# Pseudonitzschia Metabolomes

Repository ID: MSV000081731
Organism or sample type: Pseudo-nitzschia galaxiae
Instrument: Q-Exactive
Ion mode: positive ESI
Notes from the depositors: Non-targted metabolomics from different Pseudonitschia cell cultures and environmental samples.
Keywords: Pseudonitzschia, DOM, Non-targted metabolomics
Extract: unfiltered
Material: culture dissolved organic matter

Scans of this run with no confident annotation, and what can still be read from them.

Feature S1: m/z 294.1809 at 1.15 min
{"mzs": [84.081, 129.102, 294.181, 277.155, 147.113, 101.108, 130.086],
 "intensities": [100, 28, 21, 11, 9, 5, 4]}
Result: [M+H]+ of C15H23N3O3; a weak lead is Lysylphenylalanine, NCCCCC(N)C(=O)NC(Cc1ccccc1)C(=O)O or something close to it.
Structure candidates for C15H23N3O3 [M+H]+, most likely first: Lysylphenylalanine, NCCCCC(N)C(=O)NC(Cc1ccccc1)C(=O)O, p=59% | phenylalanyllysine, NCCCCC(NC(=O)C(N)Cc1ccccc1)C(=O)O, p=6% | none of these, p=35%
Peaks: 84.081: C5H10N+ | 101.108: C5H13N2+ loss of C10H11NO3 | 129.102: C6H13N2O+ loss of C9H11NO2 | 147.113: C6H15N2O2+ loss of C9H9NO | 277.155: C15H21N2O3+ loss of NH3 | 294.181: C15H24N3O3+ precursor

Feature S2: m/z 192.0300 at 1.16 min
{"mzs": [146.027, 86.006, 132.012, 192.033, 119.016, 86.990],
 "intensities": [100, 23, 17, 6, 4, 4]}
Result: C6H10NO4S+; most likely C6H9NO4S as [M+H]+. No structure assigned.
Peaks: 86.006: C3H4NS+ loss of C3H6O4 | 132.012: C4H6NO2S+ loss of C2H4O2 | 146.027: C5H8NO2S+ loss of CH2O2 | 192.033: C6H10NO4S+ precursor

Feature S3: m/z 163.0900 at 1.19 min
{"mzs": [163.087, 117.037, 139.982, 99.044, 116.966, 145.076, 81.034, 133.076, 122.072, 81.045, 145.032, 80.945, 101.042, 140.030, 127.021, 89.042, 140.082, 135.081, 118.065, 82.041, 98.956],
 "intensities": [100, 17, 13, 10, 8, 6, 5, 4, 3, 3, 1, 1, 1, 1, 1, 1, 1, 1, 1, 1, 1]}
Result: No confident match or formula.

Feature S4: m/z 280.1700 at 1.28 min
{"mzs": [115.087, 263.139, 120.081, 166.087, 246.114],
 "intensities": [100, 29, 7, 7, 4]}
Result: By mass alone: 120.081 C8H10N+, 115.087 C5H11N2O+.

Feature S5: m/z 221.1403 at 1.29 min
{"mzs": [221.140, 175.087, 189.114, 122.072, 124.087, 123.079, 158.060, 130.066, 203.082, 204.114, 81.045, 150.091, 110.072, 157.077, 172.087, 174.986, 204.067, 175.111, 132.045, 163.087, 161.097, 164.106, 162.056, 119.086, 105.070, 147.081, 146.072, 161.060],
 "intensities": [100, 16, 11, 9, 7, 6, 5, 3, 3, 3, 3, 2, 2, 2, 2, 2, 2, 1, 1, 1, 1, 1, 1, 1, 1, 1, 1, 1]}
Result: Ion formula probably C11H17N4O+. The call may need more than this one scan.
Peaks: 81.045: C4H5N2+ loss of C7H12N2O | 105.070: C8H9+ loss of C3H8N4O | 110.072: C5H8N3+ loss of C6H9NO | 119.086: C9H11+ loss of C2H6N4O | 122.072: C6H8N3+ loss of C5H9NO | 123.079: C6H9N3+• | 124.087: C6H10N3+ loss of C5H7NO | 130.066: C9H8N+ loss of C2H9N3O | 132.045: C8H6NO+ loss of C3H11N3 | 146.072: C8H8N3+ loss of C3H9NO | 157.077: C10H9N2+ loss of CH8N2O | 163.087: C9H11N2O+ loss of C2H6N2 | 172.087: C10H10N3+ loss of CH7NO | 175.087: C10H11N2O+ loss of CH6N2 | 189.114: C10H13N4+ loss of CH4O | 204.114: C11H14N3O+ loss of NH3 | 221.140: C11H17N4O+ precursor

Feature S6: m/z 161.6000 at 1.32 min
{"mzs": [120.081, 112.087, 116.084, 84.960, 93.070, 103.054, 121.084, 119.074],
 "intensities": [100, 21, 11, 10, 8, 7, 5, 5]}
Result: No confident match or formula.

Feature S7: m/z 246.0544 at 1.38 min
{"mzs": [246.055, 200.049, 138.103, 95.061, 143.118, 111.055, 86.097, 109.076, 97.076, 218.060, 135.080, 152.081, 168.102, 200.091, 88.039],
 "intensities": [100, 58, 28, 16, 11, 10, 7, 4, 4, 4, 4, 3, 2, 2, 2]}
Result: Ion formula probably C8H12N3O4S+. A better scan would help confirm this.
Peaks: 86.097: C5H12N+ loss of C3N2O4S | 95.061: C5H7N2+ loss of C3H5NO4S | 97.076: C5H9N2+ loss of C3H3NO4S | 109.076: C6H9N2+ loss of C2H3NO4S | 111.055: C5H7N2O+ loss of C3H5NO3S | 138.103: C7H12N3+ loss of CO4S | 152.081: C7H10N3O+ loss of CH2O3S | 200.049: C7H10N3O2S+ loss of CH2O2 | 218.060: C7H12N3O3S+ loss of CO | 246.055: C8H12N3O4S+ precursor

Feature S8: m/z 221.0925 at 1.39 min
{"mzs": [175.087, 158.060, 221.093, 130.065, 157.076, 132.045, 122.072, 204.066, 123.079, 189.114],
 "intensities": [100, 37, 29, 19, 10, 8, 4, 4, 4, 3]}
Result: [M+H]+ of C11H12N2O3; best candidate, uncertain: Oxindolylalanine, NC(CC1C(=O)Nc2ccccc21)C(=O)O.
Structure candidates for C11H12N2O3 [M+H]+, most likely first: Oxindolylalanine, NC(CC1C(=O)Nc2ccccc21)C(=O)O, p=64% | O=C(O)C1CC2c3ccccc3NOC2N1, p=4% | 2-(3-amino-2-oxo-3,4-dihydro-1H-quinolin-4-yl)acetic acid, NC1C(=O)Nc2ccccc2C1CC(=O)O, p=4% | O=C(O)C1CC2(O)c3ccccc3NC2N1, p=3% | none of these, p=25%
Peaks: 130.065: C9H8N+ loss of C2H5NO3 | 132.045: C8H6NO+ loss of C3H7NO2 | 157.076: C10H9N2+ loss of CH2O2 + H2O | 158.060: C10H8NO+ loss of CH5NO2 | 175.087: C10H11N2O+ loss of CH2O2 | 204.066: C11H10NO3+ loss of NH3 | 221.093: C11H13N2O3+ precursor

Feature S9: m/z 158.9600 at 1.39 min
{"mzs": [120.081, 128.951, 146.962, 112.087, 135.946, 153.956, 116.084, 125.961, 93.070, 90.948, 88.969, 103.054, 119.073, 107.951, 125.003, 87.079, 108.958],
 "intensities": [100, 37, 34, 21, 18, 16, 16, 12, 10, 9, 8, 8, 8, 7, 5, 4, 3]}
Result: Reads as inorganic or metal-containing ion. A better scan would help confirm this.

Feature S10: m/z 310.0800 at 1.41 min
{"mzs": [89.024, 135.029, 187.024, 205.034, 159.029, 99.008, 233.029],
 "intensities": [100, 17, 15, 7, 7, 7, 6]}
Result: By mass alone: 159.029 C6H7O5+, 99.008 C4H3O3+, 89.024 C3H5O3+. Ranked ion formulas (unconfirmed): C9H17N3O7P+ (81% of fragment height).

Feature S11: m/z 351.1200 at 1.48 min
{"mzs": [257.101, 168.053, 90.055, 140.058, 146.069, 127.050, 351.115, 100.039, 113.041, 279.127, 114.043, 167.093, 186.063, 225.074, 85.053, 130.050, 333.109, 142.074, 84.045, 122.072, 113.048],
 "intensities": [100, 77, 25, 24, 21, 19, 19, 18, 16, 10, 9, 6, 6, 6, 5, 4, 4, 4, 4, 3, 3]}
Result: By mass alone: 167.093 C7H11N4O+, 127.050 C5H7N2O2+, 100.039 C4H6NO2+, 90.055 C3H8NO2+.

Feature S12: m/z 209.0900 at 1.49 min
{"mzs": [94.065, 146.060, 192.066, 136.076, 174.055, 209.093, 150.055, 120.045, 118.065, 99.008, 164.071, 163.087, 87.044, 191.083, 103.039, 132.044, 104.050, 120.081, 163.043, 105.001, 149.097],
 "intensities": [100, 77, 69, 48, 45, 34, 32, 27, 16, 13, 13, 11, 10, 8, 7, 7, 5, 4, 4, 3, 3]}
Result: Ion formula probably C8H14N2NaO3+. The call may need more than this one scan.
Structure candidates for C8H14N2O3 [M+Na]+, most likely first: 1-(3-amino-3-oxopropyl)pyrrolidine-2-carboxylic acid, NC(=O)CCN1CCCC1C(=O)O, p=28% | 4-[(4-amino-4-oxobutan-2-yl)amino]but-2-enoic acid, CC(CC(N)=O)NCC=CC(=O)O, p=3% | none of these, p=69%
Peaks: 87.044: C4H7O2+ loss of C4H7N2NaO | 94.065: C6H8N+ loss of C2H6NNaO3 | 99.008: C4H3O3+ loss of C4H11N2Na | 103.039: C4H7O3+ loss of C4H7N2Na | 104.050: C7H6N+ loss of CH8NNaO3 | 118.065: C8H8N+ loss of H6NNaO3 | 120.045: C7H6NO+ loss of CH8NNaO2 | 120.081: C8H10N+ loss of H4NNaO3 | 132.044: C8H6NO+ loss of H8NNaO2 | 136.076: C8H10NO+ loss of H4NNaO2 | 150.055: C8H8NO2+ loss of H6NNaO

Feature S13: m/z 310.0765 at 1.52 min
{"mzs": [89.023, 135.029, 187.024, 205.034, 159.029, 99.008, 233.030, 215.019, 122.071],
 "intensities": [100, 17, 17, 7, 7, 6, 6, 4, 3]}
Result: Ion formula probably C10H16NO10+.
Structure candidates for C10H12O10 [M+NH4]+, most likely first: CC(=O)OC(CC(=O)OC(CC(=O)O)C(=O)O)C(=O)O (in silico), p=6% | CC(=O)OC(CC(=O)O)C(=O)OC(CC(=O)O)C(=O)O (in silico), p=5% | CC(=O)OC(CC(=O)O)C(=O)OC(=O)C(O)CC(=O)O, p=4% | none of these, p=85%
Peaks: 89.023: C3H5O3+ | 99.008: C4H3O3+ | 135.029: C4H7O5+ loss of C6H9NO5 | 159.029: C6H7O5+ loss of C4H9NO5 | 187.024: C7H7O6+ loss of C3H9NO4 | 205.034: C7H9O7+ loss of C3H7NO3 | 233.030: C8H9O8+ loss of C2H7NO2

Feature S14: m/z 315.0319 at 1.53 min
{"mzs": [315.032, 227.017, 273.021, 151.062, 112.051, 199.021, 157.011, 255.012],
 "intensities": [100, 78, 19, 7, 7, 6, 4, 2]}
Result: Losses from the precursor: C2H2O to 273.021. By mass alone: 112.051 C4H6N3O+. Ranked ion formulas (unconfirmed): C11H12ClN4O3S+ (84% of fragment height).

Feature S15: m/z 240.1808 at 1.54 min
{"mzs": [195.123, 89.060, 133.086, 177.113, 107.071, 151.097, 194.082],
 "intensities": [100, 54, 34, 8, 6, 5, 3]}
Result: Likely 3,6,9,12-Tetraoxatetradecan-1-ol, CCOCCOCCOCCOCCO (C10H22O5, [M+NH4]+).
Structure candidates for C10H22O5 [M+NH4]+, most likely first: 3,6,9,12-Tetraoxatetradecan-1-ol, CCOCCOCCOCCOCCO, p=73% | none of these, p=27%
Peaks: 89.060: C4H9O2+ loss of C6H17NO3 | 107.071: C4H11O3+ (piece *OCCOCCO) | 151.097: C6H15O4+ (piece *OCCOCCOCCO) | 177.113: C8H17O4+ loss of C2H9NO | 195.123: C8H19O5+ loss of C2H7N

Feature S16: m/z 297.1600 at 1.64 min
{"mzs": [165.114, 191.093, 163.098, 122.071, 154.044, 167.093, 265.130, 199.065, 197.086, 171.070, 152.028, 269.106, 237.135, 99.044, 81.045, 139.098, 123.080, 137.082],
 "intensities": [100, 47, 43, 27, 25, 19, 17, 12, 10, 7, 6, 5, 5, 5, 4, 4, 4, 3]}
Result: By mass alone: 165.114 C8H13N4+, 163.098 C8H11N4+, 122.071 C6H8N3+.

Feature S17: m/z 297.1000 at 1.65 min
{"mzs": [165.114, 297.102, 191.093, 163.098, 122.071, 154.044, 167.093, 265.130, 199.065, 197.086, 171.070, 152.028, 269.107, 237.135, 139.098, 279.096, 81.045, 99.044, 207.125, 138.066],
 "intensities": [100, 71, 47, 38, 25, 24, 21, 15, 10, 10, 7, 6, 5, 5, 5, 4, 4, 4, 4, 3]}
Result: C12H17N4O3S+; most likely C12H16N4O3S as [M+H]+. No structure assigned.
Peaks: 81.045: C4H5N2+ | 99.044: C5H7O2+ loss of C7H10N4OS | 122.071: C6H8N3+ loss of C6H9NO3S | 139.098: C6H11N4+ loss of C6H6O3S | 152.028: C6H6N3S+ loss of C6H11NO3 | 154.044: C6H8N3S+ loss of C6H9NO3 | 163.098: C8H11N4+ loss of C4H6O3S | 165.114: C8H13N4+ loss of C4H4O3S | 167.093: C7H11N4O+ loss of C5H6O2S | 171.070: C6H11N4S+ loss of C6H6O3 | 191.093: C9H11N4O+ loss of C3H6O2S | 197.086: C8H13N4S+ loss of C4H4O3 | 199.065: C7H11N4OS+ loss of C5H6O2 | 207.125: C10H15N4O+ loss of C2H2O2S | 237.135: C11H17N4O2+ loss of COS | 265.130: C12H17N4O3+ loss of S | 269.107: C11H17N4O2S+ loss of CO | 297.102: C12H17N4O3S+ precursor

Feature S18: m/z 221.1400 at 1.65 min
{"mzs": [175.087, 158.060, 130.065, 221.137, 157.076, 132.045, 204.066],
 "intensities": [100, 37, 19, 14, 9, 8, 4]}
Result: Ranked ion formulas (unconfirmed): C11H17N4O+ (63% of fragment height). Assuming C11H17N4O+: assigned ions: 175.087 C10H11N2O+, 157.076 C10H9N2+, 132.045 C8H6NO+, 130.065 C9H8N+.

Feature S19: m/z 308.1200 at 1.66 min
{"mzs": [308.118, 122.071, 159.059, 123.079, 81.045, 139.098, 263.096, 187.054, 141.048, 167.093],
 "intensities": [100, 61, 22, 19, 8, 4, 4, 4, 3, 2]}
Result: By mass alone: 122.071 C6H8N3+, 81.045 C4H5N2+.
